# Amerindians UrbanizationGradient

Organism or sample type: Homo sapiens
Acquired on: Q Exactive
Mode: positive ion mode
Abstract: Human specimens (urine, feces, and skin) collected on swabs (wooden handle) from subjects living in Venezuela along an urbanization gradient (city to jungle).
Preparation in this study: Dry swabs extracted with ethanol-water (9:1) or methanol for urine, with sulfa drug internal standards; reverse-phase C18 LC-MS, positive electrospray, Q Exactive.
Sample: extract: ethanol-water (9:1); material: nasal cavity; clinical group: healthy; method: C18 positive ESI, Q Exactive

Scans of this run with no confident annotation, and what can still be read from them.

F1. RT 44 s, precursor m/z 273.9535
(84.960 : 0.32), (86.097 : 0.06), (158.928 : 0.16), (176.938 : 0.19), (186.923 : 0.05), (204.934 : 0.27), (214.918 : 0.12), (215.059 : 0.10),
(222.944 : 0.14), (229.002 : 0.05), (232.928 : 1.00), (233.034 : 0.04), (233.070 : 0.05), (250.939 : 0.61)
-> Reads as inorganic or metal-containing ion. Confidence 0.80.

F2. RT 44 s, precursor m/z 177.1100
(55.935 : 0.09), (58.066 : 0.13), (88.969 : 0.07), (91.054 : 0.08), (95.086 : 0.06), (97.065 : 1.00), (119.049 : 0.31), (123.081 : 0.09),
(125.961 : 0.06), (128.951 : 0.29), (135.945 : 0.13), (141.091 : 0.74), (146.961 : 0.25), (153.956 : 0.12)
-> Low-mass fragments fit 58.066 C3H8N+.

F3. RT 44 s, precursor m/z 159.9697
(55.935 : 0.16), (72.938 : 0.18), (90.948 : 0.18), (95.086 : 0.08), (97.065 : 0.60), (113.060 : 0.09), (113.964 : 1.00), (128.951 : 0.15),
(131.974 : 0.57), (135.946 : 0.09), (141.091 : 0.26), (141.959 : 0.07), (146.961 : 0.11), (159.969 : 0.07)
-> Reads as inorganic or metal-containing ion. Confidence 0.80.

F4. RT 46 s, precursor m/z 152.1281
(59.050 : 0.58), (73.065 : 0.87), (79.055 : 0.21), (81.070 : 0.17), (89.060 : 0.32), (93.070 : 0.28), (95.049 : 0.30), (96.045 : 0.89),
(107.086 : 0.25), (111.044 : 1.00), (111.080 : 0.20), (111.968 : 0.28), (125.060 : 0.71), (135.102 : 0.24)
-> Composition C6H18NO3+; not identified further.

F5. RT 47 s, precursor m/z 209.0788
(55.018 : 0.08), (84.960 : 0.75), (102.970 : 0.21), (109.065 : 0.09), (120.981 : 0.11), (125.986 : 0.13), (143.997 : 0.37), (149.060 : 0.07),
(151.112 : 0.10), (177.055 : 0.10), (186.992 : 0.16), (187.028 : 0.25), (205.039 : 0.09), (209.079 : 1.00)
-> Composition C9H14NaO4+; not identified further. Another ion of the same compound would help confirm this. Much of the strong signal is not assigned to this ion.

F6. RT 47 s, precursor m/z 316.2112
(54.975 : 0.05), (67.897 : 0.06), (85.065 : 0.06) C5H9O+, (87.044 : 0.07) C4H7O2+, (159.065 : 0.14) C7H11O4+ (C9H19NO lost), (176.092 : 0.14) C7H14NO4+ (C9H16O lost), (211.024 : 0.10), (216.124 : 0.79) C10H18NO4+ (C6H12O lost),
(229.002 : 0.39), (230.743 : 0.07), (232.928 : 0.12), (247.012 : 0.14), (316.212 : 1.00) C16H30NO5+ (precursor)
-> Ion formula probably C16H30NO5+. Confidence 0.74.
Ranked candidates for C16H29NO5 [M+H]+: COC(=O)CCC(=O)OCCN1C(C)(C)CC(O)CC1(C)C: 0.13 | C=C(CC(=O)OC)OOCCN1C(C)(C)CC(O)CC1(C)C: 0.07 | other: 0.80

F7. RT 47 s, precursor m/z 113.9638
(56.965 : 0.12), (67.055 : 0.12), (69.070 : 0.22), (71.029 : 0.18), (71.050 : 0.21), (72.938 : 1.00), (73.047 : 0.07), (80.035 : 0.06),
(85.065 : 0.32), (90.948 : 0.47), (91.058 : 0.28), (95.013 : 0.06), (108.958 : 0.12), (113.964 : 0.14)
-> Not annotated.

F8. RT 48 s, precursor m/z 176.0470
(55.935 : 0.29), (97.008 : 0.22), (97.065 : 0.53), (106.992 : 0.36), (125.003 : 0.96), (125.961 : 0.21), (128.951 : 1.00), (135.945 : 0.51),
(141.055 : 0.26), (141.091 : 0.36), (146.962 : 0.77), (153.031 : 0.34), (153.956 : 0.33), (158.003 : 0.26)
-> Low-mass fragments fit 97.065 C6H9O+.

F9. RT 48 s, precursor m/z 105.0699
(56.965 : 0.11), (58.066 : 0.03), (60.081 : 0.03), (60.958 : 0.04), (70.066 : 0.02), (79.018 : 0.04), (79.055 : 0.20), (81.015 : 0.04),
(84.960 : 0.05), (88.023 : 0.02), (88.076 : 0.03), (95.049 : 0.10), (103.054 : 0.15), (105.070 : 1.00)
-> Composition C8H9+; not identified further.

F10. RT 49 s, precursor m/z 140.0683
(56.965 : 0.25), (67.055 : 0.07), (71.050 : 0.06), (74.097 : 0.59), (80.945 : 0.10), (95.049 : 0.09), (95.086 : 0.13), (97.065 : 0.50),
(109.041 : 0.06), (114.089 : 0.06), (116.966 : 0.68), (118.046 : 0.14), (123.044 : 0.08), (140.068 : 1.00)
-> Composition C5H11NNaO2+; not identified further. Another ion of the same compound would help confirm this. Much of the strong signal is not assigned to this ion.

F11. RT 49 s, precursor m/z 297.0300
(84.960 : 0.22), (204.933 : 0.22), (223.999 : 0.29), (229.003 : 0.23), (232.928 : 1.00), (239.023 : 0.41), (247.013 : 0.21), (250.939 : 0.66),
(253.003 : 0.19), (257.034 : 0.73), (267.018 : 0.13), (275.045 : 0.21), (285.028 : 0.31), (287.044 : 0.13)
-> Reads as metal adduct ion. Confidence 0.55.

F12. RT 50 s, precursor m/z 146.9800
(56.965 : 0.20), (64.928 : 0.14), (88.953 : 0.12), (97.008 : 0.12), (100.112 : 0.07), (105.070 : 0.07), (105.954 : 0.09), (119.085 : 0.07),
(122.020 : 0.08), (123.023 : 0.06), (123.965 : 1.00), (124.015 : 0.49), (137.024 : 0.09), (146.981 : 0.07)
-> Reads as inorganic or metal-containing ion. A better scan would help confirm this. Confidence 0.77.

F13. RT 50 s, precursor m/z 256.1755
(84.960 : 0.07), (89.060 : 1.00) C4H9O2+ (C6H17NO4 lost), (133.086 : 0.60) C6H13O3+ (C4H13NO3 lost), (140.068 : 0.05), (151.097 : 0.05) C6H15O4+ (C4H11NO2 lost), (158.928 : 0.03), (176.939 : 0.04), (177.112 : 0.09) C8H17O4+ (C2H9NO2 lost),
(195.123 : 0.04), (204.933 : 0.04), (232.929 : 0.09), (239.149 : 0.52) C10H23O6+ (NH3 lost), (240.154 : 0.03), (250.939 : 0.06)
-> Likely pentaethylene glycol, OCCOCCOCCOCCOCCO (C10H22O6, [M+NH4]+). Confidence 0.90.
Ranked candidates for C10H22O6 [M+NH4]+: pentaethylene glycol, OCCOCCOCCOCCOCCO: 0.90 | other: 0.10

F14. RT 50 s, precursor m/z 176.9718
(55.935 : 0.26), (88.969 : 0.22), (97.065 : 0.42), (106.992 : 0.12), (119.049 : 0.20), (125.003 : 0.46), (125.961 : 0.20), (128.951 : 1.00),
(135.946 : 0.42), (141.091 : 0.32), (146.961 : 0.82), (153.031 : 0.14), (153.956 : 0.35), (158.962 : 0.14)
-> Reads as inorganic or metal-containing ion. Confidence 0.80.

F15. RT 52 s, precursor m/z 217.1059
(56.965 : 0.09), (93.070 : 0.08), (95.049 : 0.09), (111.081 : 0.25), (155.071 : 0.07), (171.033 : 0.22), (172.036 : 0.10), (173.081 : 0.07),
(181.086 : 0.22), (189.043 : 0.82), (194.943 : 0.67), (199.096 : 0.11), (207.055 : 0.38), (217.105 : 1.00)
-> Losses from the precursor: H2O to 199.096, 2 H2O to 181.086. Low-mass fragments fit 155.071 C8H11O3+, 111.081 C7H11O+, 95.049 C6H7O+, 93.070 C7H9+.
